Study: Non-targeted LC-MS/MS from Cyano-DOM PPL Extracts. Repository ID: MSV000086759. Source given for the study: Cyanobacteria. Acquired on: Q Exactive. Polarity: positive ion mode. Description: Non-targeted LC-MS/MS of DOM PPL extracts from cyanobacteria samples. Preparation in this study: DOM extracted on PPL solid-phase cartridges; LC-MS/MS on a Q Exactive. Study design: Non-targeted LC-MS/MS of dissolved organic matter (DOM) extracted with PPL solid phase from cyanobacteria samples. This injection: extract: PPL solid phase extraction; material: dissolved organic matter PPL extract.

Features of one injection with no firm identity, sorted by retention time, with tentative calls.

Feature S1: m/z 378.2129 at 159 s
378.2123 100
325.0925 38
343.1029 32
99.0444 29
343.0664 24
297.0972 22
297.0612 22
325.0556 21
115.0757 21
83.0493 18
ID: Tentative composition C17H32NO8+. The call may need more than this one scan.

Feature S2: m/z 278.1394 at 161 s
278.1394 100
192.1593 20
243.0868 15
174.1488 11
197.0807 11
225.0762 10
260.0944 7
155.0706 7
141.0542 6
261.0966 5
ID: Low-mass fragments fit 155.0706 C8H11O3+. Formula: undetermined. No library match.

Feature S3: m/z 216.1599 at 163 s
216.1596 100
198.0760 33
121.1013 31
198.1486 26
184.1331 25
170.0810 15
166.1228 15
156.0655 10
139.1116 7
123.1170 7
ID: Neutral losses: H2O to 198.1486, CH4O to 184.1331. The ion is C11H22NO3+. (p = 0.97)

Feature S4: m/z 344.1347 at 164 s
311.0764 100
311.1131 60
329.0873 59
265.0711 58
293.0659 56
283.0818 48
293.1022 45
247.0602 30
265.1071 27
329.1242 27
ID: The ion is C15H22NO8+. A better scan would help confirm this.

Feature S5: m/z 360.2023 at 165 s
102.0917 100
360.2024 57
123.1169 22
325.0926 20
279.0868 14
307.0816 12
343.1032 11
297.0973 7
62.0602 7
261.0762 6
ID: Likely formula C17H29NO7 ([M+H]+, ion C17H30NO7+). (p = 0.87)

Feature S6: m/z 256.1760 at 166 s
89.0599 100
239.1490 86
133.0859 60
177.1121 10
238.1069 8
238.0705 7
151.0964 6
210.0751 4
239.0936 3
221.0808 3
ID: Neutral losses: NH3 to 239.1490. [M+NH4]+ of C10H22O6, probably pentaethylene glycol, OCCOCCOCCOCCOCCO. Likely class: Organooxygen compounds. (p = 0.90).
Possible structures for C10H22O6 [M+NH4]+ (probability): pentaethylene glycol, OCCOCCOCCOCCOCCO (90%); not listed (10%)

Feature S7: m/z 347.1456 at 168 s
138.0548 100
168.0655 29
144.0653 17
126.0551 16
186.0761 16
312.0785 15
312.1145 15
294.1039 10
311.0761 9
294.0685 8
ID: Neutral losses: C8H13NO5 to 144.0653. The ion is C14H23N2O8+. (p = 0.96).
Possible structures (probability): (NAM)-A, CC(=O)NC1C(O)OC(CO)C(O)C1OC(C)C(=O)NC(C)C(=O)O as [M+H-H2O]+ (30%); CC(=O)NC1C2OCC(O2)C(O)C1OC(C)C(=O)CC(N)C(=O)O as [M+H]+ (5%); not listed (65%)

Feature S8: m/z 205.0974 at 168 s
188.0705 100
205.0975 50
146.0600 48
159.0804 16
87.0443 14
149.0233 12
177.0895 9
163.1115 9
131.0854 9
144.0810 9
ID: Neutral losses: NH3 to 188.0705. [M+H]+ of C11H12N2O2, probably Tryptophan, NC(Cc1c[nH]c2ccccc12)C(=O)O. (p = 0.77).
Possible structures for C11H12N2O2 [M+H]+ (probability): Tryptophan, NC(Cc1c[nH]c2ccccc12)C(=O)O (77%); 2-(1H-indol-3-ylmethylamino)acetic acid, O=C(O)CNCc1c[nH]c2ccccc12 (7%); not listed (16%)

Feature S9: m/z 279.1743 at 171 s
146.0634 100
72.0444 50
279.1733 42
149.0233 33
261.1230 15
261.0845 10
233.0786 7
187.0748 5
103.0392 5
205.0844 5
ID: Low-mass fragments fit 103.0392 C4H7O3+, 72.0444 C3H6NO+. Candidate ion formulas, none certain: C12H27N2O3S+, score 0.31. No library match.

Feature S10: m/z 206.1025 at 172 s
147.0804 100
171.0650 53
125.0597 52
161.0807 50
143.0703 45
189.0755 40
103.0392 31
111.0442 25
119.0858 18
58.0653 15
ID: Neutral losses: NH3 to 189.0755, H2O + NH3 to 171.0650, CH3NO to 161.0807. Likely formula C8H12O5 ([M+NH4]+, ion C8H16NO5+). (p = 0.88)

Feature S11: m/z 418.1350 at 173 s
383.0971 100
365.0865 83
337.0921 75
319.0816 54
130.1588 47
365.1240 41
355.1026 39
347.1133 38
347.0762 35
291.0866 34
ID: Neutral losses: H2O + NH3 to 383.0971. Tentative composition C17H24NO11+. (p = 0.85)

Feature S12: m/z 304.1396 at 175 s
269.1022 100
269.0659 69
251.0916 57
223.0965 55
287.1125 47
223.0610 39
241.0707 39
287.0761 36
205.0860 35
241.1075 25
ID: Neutral losses: NH3 to 287.1125, H2O + NH3 to 269.1022. Likely formula C13H18O7 ([M+NH4]+, ion C13H22NO7+). (p = 0.84)

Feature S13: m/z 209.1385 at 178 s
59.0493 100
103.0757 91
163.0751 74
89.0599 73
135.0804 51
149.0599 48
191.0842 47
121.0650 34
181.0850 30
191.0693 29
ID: Tentatively COCCOCCOCCOCCO or a related isomer (C9H20O5, [M+H]+).

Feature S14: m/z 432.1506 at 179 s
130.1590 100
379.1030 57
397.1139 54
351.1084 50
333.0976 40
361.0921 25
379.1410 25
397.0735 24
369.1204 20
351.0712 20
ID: Neutral losses: H2O + NH3 to 397.1139. Tentative composition C19H22N5O7+. (p = 0.53)

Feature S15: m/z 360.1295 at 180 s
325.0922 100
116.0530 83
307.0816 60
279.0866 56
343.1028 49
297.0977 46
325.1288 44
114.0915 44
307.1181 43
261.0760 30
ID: Neutral losses: NH3 to 343.1028, H2O + NH3 to 325.0922. Tentative composition C15H22NO9+. (p = 0.84)

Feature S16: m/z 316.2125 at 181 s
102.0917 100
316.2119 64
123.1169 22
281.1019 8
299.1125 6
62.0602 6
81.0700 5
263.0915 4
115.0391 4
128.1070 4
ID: Likely formula C16H29NO5 ([M+H]+, ion C16H30NO5+). (p = 0.88)

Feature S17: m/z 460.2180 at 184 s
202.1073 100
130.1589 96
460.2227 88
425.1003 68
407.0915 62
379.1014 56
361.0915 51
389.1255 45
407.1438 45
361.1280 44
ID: Low-mass fragments fit 130.1589 C8H20N+. Formula: undetermined. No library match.

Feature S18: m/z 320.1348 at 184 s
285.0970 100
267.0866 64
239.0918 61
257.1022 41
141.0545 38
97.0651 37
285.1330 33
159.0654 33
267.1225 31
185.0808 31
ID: Neutral losses: H2O + NH3 to 285.0970. Likely formula C13H18O8 ([M+NH4]+, ion C13H22NO8+). (p = 0.87)

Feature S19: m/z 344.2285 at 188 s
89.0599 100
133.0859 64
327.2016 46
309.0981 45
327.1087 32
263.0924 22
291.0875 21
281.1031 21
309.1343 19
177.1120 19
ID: Neutral losses: NH3 to 327.2016. Likely heptaethylene glycol, OCCOCCOCCOCCOCCOCCOCCO or a close isomer (C14H30O8, [M+NH4]+). (p = 0.89).
Possible structures for C14H30O8 [M+NH4]+ (probability): heptaethylene glycol, OCCOCCOCCOCCOCCOCCOCCO (14%); not listed (86%)

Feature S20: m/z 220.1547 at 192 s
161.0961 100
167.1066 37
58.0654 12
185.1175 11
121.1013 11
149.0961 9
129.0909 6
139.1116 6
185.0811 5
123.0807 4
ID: Neutral losses: H2O + NH3 to 185.1175. Likely formula C10H18O4 ([M+NH4]+, ion C10H22NO4+).

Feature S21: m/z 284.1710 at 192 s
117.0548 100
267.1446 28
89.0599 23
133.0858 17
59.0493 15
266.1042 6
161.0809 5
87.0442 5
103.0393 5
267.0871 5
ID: Neutral losses: NH3 to 267.1446. Tentatively COC(=O)COCCOCCOCCOCCO (C11H22O7, [M+NH4]+). (p = 0.67).
Possible structures for C11H22O7 [M+NH4]+ (probability): COC(=O)COCCOCCOCCOCCO (67%); not listed (33%)

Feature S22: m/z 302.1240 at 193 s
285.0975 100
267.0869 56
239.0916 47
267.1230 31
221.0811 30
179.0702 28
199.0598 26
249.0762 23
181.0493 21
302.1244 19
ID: Neutral losses: NH3 to 285.0975, H2O + NH3 to 267.0869. Tentative composition C13H20NO7+. (p = 0.67)

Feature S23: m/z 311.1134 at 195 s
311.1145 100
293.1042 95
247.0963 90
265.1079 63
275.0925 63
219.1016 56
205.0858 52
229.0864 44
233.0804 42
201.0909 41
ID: Neutral losses: 2 H2O to 275.0925, CH2O2 to 265.1079, CH2O2 + H2O to 247.0963. Likely formula C15H18O7 ([M+H]+, ion C15H19O7+). (p = 0.76)

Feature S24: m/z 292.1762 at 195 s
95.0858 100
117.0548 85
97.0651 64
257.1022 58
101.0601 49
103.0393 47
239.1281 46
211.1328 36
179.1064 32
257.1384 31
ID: Neutral losses: H2O + NH3 to 257.1384. Tentative composition C13H26NO6+. (p = 0.75)

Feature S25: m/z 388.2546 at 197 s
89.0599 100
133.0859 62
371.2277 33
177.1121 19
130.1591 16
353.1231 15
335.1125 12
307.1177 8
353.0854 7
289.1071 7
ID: Neutral losses: NH3 to 371.2277. Tentatively Octaethylene glycol, OCCOCCOCCOCCOCCOCCOCCOCCO (C16H34O9, [M+NH4]+). Likely class: Organooxygen compounds. (p = 0.60).
Possible structures for C16H34O9 [M+NH4]+ (probability): Octaethylene glycol, OCCOCCOCCOCCOCCOCCOCCOCCO (60%); not listed (40%)

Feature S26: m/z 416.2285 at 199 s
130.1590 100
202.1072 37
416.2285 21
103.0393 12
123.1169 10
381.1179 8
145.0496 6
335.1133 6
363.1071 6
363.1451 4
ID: Low-mass fragments fit 130.1590 C8H20N+, 123.1169 C9H15+, 103.0393 C4H7O3+. Candidate ion formulas, none certain: C20H34NO8+, score 0.52. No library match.

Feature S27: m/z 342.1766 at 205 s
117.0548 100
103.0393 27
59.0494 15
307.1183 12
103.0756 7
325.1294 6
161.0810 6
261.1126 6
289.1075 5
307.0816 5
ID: Tentatively COC(=O)COCCOCCOCCOCCOCC(=O)O or a related isomer (C13H24O9, [M+NH4]+). Likely class: Carboxylic acids and derivatives. (p = 0.51).
Possible structures for C13H24O9 [M+NH4]+ (probability): COC(=O)COCCOCCOCCOCCOCC(=O)O (24%); not listed (76%)

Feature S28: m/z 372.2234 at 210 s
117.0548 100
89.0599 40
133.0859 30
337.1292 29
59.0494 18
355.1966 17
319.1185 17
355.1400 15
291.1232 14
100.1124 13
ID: Neutral losses: NH3 to 355.1966. Tentatively COC(=O)COCCOCCOCCOCCOCCOCCO or a related isomer (C15H30O9, [M+NH4]+). (p = 0.51).
Possible structures for C15H30O9 [M+NH4]+ (probability): COC(=O)COCCOCCOCCOCCOCCOCCO (17%); O=C(O)CCOCCOCCOCCOCCOCCOCCO (4%); not listed (79%)

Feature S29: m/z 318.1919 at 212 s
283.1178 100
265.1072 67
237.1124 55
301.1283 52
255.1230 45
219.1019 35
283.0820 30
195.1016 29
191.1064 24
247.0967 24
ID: Tentative composition C15H28NO6+. (p = 0.54)

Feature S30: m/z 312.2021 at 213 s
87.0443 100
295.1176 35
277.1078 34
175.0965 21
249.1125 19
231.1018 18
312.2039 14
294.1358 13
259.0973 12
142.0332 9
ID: Likely formula C13H26O7 ([M+NH4]+, ion C13H30NO7+). Much of the strong signal is not assigned to this ion.

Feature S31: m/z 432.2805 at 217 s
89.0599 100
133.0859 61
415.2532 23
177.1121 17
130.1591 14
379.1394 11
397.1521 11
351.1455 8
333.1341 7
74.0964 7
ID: Neutral losses: NH3 to 415.2532. Likely Nonaethylene glycol, OCCOCCOCCOCCOCCOCCOCCOCCOCCO or a close isomer (C18H38O10, [M+NH4]+). Likely class: Organooxygen compounds. (p = 0.83).
Possible structures for C18H38O10 [M+NH4]+ (probability): Nonaethylene glycol, OCCOCCOCCOCCOCCOCCOCCOCCOCCO (46%); not listed (54%)

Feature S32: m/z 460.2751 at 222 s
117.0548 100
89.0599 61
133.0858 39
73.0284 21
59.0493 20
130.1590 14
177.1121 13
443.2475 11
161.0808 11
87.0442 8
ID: Neutral losses: NH3 to 443.2475. [M+NH4]+ of C19H38O11, probably COC(=O)COCCOCCOCCOCCOCCOCCOCCOCCO. (p = 0.71).
Possible structures for C19H38O11 [M+NH4]+ (probability): COC(=O)COCCOCCOCCOCCOCCOCCOCCOCCO (71%); O=C(O)CCOCCOCCOCCOCCOCCOCCOCCOCCO (5%); not listed (24%)

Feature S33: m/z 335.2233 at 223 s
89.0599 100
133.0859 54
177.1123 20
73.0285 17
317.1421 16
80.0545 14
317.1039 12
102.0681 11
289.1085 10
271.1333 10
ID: Likely formula C20H30O4 ([M+H]+, ion C20H31O4+). (p = 0.90)

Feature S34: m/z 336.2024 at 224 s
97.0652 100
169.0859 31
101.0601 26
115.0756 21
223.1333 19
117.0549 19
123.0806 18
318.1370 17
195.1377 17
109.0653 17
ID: Likely formula C15H26O7 ([M+NH4]+, ion C15H30NO7+). (p = 0.80)
